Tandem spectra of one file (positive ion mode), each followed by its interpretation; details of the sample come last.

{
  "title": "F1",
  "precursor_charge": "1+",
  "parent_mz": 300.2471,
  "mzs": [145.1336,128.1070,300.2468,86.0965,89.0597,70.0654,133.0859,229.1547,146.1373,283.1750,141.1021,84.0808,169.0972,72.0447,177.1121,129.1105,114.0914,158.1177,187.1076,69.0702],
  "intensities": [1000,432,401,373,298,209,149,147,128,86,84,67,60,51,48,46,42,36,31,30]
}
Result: Fragments with one fitting formula: 89.0597 C4H9O2+, 86.0965 C5H12N+, 84.0808 C5H10N+, 72.0447 C3H6NO+, 70.0654 C4H8N+. Possible markers: 89.0597 (polyethylene glycol unit), 86.0965 (leucine or isoleucine immonium), 70.0654 (proline immonium). Retention time: 61 s.

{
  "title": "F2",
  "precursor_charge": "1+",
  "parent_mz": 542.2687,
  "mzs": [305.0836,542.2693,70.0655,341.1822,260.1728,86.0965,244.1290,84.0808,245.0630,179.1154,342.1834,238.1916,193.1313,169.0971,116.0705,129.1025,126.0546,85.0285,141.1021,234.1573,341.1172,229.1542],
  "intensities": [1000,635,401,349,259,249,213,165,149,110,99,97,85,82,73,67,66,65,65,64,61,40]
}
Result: Fragments with one fitting formula: 129.1025 C6H13N2O+, 116.0705 C5H10NO2+, 86.0965 C5H12N+, 85.0285 C4H5O2+, 84.0808 C5H10N+, 70.0655 C4H8N+. Possible markers: 86.0965 (leucine or isoleucine immonium), 84.0808 (lysine or pipecolate immonium), 70.0655 (proline immonium). Retention time: 62 s.

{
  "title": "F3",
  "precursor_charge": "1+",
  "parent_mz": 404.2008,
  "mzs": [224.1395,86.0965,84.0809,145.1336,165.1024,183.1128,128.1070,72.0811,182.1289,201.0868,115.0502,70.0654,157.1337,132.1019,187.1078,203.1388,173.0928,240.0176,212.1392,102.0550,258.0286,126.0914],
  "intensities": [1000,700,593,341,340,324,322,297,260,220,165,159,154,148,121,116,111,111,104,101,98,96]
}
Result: Formula candidates: C21H30N3O3S+ (92% of fragment height). Fragments with one fitting formula: 165.1024 C9H13N2O+, 157.1337 C8H17N2O+, 126.0914 C7H12NO+, 115.0502 C4H7N2O2+, 102.0550 C4H8NO2+, 86.0965 C5H12N+, 84.0809 C5H10N+, 72.0811 C4H10N+, 70.0654 C4H8N+. Possible markers: 86.0965 (leucine or isoleucine immonium), 84.0809 (lysine or pipecolate immonium), 70.0654 (proline immonium). Retention time: 64 s.

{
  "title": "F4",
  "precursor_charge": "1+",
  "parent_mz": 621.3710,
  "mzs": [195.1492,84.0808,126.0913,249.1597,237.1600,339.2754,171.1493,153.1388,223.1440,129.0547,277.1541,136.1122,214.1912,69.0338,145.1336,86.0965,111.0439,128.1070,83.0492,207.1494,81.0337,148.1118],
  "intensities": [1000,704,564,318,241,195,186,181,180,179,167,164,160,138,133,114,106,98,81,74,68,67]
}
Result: Fragments with one fitting formula: 153.1388 C9H17N2+, 148.1118 C10H14N+, 145.1336 C7H17N2O+, 136.1122 C9H14N+, 129.0547 C6H9O3+, 86.0965 C5H12N+, 84.0808 C5H10N+, 81.0337 C5H5O+, 69.0338 C4H5O+. Possible markers: 84.0808 (lysine or pipecolate immonium). Retention time: 66 s.

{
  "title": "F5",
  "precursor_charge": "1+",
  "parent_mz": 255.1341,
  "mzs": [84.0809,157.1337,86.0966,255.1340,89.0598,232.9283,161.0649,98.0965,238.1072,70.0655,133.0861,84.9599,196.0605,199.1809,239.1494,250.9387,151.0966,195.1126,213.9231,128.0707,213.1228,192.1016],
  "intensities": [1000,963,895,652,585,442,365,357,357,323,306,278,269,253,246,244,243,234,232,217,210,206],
  "assignment": ["C5H10N+","C8H17N2O+ (C4H2O3 lost)","C5H12N+","C12H19N2O4+ (precursor)","C4H9O2+","","","C6H12N+","C12H16NO4+ (NH3 lost)","C4H8N+","","","C9H10NO4+ (C3H9N lost)","","","","C6H15O4+","C10H15N2O2+ (C2H4O2 lost)","","C6H10NO2+","C10H17N2O3+ (C2H2O lost)","C11H14NO2+ (CH5NO2 lost)"]
}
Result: Ion C12H19N2O4+, likely [M+H]+ of C12H18N2O4; structure open. (p = 0.70). Retention time: 69 s.

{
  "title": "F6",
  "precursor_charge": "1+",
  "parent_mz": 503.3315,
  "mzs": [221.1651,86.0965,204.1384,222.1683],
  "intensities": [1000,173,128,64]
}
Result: Formula candidates: C25H47N2O8+ (91% of fragment height). Fragments with one fitting formula: 86.0965 C5H12N+. Possible markers: 86.0965 (leucine or isoleucine immonium). Retention time: 96 s.

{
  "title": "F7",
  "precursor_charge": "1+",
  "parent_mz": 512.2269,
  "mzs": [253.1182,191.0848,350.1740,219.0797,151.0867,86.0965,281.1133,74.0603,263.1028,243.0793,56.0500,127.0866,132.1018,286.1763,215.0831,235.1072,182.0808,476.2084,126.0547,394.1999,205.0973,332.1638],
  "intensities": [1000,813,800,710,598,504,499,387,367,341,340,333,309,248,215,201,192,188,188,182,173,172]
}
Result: Neutral losses: C6H10O5 to 350.1740, C6H12O6 to 332.1638. Fragments with one fitting formula: 151.0867 C8H11N2O+, 86.0965 C5H12N+, 74.0603 C3H8NO+, 56.0500 C3H6N+. Possible markers: 86.0965 (leucine or isoleucine immonium). Retention time: 97 s.

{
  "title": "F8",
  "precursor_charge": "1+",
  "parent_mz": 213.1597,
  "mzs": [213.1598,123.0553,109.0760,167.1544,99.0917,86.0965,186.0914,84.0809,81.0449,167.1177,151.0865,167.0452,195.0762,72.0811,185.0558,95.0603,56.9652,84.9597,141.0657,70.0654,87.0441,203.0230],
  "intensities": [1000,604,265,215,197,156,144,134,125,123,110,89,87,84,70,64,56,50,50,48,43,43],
  "assignment": ["C11H21N2O2+ (precursor)","","C6H9N2+","C10H19N2+ (CH2O2 lost)","C5H11N2+","C5H12N+","","C5H10N+","C4H5N2+","C9H15N2O+ (C2H6O lost)","C8H11N2O+ (C3H10O lost)","","","C4H10N+","","C5H7N2+","","","C6H9N2O2+ (C5H12 lost)","C4H8N+","C4H7O2+",""]
}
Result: Ion C11H21N2O2+, likely [M+H]+ of C11H20N2O2; structure open. (p = 0.75). Retention time: 103 s.

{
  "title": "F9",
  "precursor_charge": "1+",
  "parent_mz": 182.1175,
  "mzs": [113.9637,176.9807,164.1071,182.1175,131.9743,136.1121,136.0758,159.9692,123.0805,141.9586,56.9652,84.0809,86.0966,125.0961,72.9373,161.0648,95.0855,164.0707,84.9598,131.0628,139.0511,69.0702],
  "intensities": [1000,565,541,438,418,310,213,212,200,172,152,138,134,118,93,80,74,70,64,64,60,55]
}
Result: Ion C10H16NO2+, likely [M+H]+ of C10H15NO2; structure open. Much of the strong signal is not assigned to this ion. Retention time: 107 s.

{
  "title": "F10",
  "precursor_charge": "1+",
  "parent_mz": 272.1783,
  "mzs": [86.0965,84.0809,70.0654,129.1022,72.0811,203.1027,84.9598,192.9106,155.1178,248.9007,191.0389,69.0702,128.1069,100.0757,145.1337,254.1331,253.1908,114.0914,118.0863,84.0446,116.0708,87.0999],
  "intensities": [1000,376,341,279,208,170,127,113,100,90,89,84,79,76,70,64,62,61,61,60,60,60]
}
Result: Fragments with one fitting formula: 145.1337 C7H17N2O+, 86.0965 C5H12N+, 84.0809 C5H10N+, 84.0446 C4H6NO+, 72.0811 C4H10N+, 70.0654 C4H8N+, 69.0702 C5H9+. Possible markers: 86.0965 (leucine or isoleucine immonium), 84.0809 (lysine or pipecolate immonium), 70.0654 (proline immonium). Retention time: 108 s.

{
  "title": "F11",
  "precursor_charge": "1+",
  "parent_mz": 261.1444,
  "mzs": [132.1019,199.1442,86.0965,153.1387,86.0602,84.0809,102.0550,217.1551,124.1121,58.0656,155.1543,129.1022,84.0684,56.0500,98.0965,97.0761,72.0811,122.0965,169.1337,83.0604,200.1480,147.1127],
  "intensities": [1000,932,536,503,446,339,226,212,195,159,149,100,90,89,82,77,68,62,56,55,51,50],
  "assignment": ["C6H14NO2+","C10H19N2O2+ (CH2O3 lost)","C5H12N+","C9H17N2+","C4H8NO+","C5H10N+","C4H8NO2+","C10H21N2O3+ (CO2 lost)","C8H14N+","C3H8N+","C9H19N2+","C6H13N2O+","","C3H6N+","C6H12N+","C5H9N2+","C4H10N+","C8H12N+","C9H17N2O+ (C2H4O4 lost)","C4H7N2+","","C6H15N2O2+"]
}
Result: Ion C11H21N2O5+, likely [M+H]+ of C11H20N2O5; structure open. Class: Carboxylic acids and derivatives. (p = 0.80). Retention time: 108 s.
Possible structures for C11H20N2O5 [M+H]+ (probability): Gaburedin B, CC(C)CC(NC(=O)NCCCC(=O)O)C(=O)O, p=0.09; gamma-Glutamylleucine, CC(C)CC(NC(=O)CCC(N)C(=O)O)C(=O)O, p=0.05; Glu-Leu, CC(C)CC(NC(=O)C(N)CCC(=O)O)C(=O)O, p=0.04; something else, p=0.82

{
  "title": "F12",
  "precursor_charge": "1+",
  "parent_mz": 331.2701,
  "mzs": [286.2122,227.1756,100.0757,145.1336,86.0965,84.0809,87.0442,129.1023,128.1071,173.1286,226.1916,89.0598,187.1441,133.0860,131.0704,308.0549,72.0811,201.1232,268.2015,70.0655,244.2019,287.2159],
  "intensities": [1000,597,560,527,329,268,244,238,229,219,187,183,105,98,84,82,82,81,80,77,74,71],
  "assignment": ["C14H28N3O3+ (C2H7N lost)","C12H23N2O2+","C5H10NO+","C7H17N2O+","C5H12N+","C5H10N+","C4H7O2+","C6H13N2O+","C7H14NO+","C8H17N2O2+","C12H24N3O+","","C9H19N2O2+","","C6H11O3+","","C4H10N+","C9H17N2O3+","C14H26N3O2+ (C2H9NO lost)","C4H8N+","C12H26N3O2+ (C4H9NO lost)",""]
}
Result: Ion C16H35N4O3+, likely [M+H]+ of C16H34N4O3; structure open. (p = 0.83). Retention time: 111 s.

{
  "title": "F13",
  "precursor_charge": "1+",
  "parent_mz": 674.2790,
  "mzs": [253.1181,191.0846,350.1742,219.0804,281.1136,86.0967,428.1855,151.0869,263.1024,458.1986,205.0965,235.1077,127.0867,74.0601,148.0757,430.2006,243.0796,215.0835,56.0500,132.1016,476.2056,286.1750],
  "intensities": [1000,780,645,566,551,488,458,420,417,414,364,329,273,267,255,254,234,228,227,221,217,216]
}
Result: Neutral losses: C12H20O10 to 350.1742. Fragments with one fitting formula: 151.0869 C8H11N2O+, 127.0867 C6H11N2O+, 86.0967 C5H12N+, 74.0601 C3H8NO+, 56.0500 C3H6N+. Possible markers: 86.0967 (leucine or isoleucine immonium). Retention time: 111 s.

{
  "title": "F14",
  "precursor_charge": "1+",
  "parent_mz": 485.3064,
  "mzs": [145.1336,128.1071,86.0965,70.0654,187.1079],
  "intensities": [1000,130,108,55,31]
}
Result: Formula candidates: C21H45N2O10+ (91% of fragment height). Fragments with one fitting formula: 145.1336 C7H17N2O+, 128.1071 C7H14NO+, 86.0965 C5H12N+, 70.0654 C4H8N+. Retention time: 112 s.

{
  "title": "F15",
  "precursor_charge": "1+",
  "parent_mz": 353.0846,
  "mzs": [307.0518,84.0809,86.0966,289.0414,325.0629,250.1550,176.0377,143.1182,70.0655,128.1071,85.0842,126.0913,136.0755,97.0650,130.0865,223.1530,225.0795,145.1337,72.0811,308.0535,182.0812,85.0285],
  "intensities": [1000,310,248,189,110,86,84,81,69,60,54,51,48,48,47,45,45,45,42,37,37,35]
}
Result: Fragments with one fitting formula: 143.1182 C7H15N2O+, 128.1071 C7H14NO+, 86.0966 C5H12N+, 84.0809 C5H10N+, 70.0655 C4H8N+. Possible markers: 86.0966 (leucine or isoleucine immonium), 84.0809 (lysine or pipecolate immonium). Retention time: 113 s.

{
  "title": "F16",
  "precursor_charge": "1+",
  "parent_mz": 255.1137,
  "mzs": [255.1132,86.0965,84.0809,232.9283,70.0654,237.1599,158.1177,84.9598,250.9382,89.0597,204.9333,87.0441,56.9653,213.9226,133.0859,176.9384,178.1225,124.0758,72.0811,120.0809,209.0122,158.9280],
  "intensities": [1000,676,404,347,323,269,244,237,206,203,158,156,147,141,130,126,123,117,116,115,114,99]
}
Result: Fragments with one fitting formula: 120.0809 C8H10N+, 89.0597 C4H9O2+, 87.0441 C4H7O2+, 86.0965 C5H12N+, 84.0809 C5H10N+, 72.0811 C4H10N+, 70.0654 C4H8N+. Possible markers: 120.0809 (phenylalanine immonium), 89.0597 (polyethylene glycol unit), 86.0965 (leucine or isoleucine immonium). Retention time: 115 s.

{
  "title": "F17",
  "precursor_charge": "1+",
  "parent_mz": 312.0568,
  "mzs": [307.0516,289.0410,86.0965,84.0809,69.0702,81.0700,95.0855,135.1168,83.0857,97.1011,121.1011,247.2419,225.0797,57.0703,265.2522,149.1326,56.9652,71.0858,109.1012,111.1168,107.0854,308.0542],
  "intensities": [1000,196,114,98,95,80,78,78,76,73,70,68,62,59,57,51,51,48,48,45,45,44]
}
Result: Fragments with one fitting formula: 97.1011 C7H13+, 95.0855 C7H11+, 86.0965 C5H12N+, 84.0809 C5H10N+, 83.0857 C6H11+, 81.0700 C6H9+, 69.0702 C5H9+, 57.0703 C4H9+. Retention time: 118 s.

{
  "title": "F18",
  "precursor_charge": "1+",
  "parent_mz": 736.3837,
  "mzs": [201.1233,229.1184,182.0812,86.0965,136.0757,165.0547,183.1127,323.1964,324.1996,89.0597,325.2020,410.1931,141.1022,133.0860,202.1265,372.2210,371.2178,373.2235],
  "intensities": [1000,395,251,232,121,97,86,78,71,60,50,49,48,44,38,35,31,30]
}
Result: Fragments with one fitting formula: 89.0597 C4H9O2+, 86.0965 C5H12N+. Possible markers: 86.0965 (leucine or isoleucine immonium). Retention time: 131 s.

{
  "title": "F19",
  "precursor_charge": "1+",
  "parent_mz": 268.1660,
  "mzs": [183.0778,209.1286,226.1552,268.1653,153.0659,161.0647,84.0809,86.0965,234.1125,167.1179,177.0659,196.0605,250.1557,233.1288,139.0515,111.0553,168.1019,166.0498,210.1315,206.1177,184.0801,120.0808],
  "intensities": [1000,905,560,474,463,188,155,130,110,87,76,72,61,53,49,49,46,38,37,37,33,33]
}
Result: Neutral losses: C2H2O to 226.1552. Fragments with one fitting formula: 86.0965 C5H12N+, 84.0809 C5H10N+. Possible markers: 84.0809 (lysine or pipecolate immonium). Retention time: 133 s.

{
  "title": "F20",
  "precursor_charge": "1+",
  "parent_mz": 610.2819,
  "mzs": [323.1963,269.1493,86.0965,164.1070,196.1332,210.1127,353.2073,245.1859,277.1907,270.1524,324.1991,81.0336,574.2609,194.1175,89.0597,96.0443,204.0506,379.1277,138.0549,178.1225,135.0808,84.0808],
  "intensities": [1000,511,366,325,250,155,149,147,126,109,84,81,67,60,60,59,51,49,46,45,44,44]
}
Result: Fragments with one fitting formula: 89.0597 C4H9O2+, 86.0965 C5H12N+, 81.0336 C5H5O+. Possible markers: 86.0965 (leucine or isoleucine immonium). Retention time: 136 s.

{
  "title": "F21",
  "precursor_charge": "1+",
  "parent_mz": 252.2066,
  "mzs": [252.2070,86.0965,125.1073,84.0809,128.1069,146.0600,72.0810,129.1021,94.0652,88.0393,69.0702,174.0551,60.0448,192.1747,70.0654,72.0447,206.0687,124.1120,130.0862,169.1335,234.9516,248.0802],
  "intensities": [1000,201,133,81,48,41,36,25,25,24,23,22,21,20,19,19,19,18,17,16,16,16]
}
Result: Formula candidates: C14H26N3O+ (76% of fragment height). Fragments with one fitting formula: 125.1073 C7H13N2+, 124.1120 C8H14N+, 94.0652 C6H8N+, 86.0965 C5H12N+, 84.0809 C5H10N+, 72.0810 C4H10N+, 72.0447 C3H6NO+, 70.0654 C4H8N+, 69.0702 C5H9+, 60.0448 C2H6NO+. Possible markers: 86.0965 (leucine or isoleucine immonium), 84.0809 (lysine or pipecolate immonium). Retention time: 137 s.

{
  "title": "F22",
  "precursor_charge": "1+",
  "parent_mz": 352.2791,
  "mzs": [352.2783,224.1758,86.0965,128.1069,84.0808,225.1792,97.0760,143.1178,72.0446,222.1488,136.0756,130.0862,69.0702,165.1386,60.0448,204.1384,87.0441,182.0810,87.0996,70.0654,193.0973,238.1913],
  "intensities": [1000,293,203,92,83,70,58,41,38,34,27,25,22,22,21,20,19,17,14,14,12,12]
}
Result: Fragments with one fitting formula: 165.1386 C10H17N2+, 97.0760 C5H9N2+, 87.0441 C4H7O2+, 86.0965 C5H12N+, 84.0808 C5H10N+, 72.0446 C3H6NO+, 69.0702 C5H9+, 60.0448 C2H6NO+. Possible markers: 86.0965 (leucine or isoleucine immonium), 84.0808 (lysine or pipecolate immonium). Retention time: 138 s.

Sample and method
Organism or sample type: Homo sapiens
Instrument: Q Exactive
Study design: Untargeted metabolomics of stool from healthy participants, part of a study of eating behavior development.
Clinical group: healthy
Extract: ethanol-water (9:1)
Method: C18 RP-UHPLC, Q Exactive, positive mode
Material: stool
Study: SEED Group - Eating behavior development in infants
